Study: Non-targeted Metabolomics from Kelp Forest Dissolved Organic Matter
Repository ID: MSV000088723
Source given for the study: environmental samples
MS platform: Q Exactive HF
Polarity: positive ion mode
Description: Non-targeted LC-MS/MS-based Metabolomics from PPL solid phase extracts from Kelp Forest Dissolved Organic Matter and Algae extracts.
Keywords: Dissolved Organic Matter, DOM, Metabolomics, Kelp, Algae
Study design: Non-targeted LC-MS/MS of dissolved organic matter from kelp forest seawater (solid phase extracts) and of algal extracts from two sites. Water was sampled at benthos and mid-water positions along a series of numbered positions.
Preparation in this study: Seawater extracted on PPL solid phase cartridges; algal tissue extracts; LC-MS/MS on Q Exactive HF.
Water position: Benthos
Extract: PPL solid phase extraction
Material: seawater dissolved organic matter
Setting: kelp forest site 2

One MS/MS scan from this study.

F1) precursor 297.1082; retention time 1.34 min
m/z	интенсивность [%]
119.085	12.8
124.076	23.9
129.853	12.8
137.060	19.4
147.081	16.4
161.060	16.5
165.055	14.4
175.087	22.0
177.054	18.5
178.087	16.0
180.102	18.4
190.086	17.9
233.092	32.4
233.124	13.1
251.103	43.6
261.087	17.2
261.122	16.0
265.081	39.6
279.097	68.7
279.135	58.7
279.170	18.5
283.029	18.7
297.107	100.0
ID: Best ion formula, uncertain: C13H17N2O6+. The call may need more than this one scan.
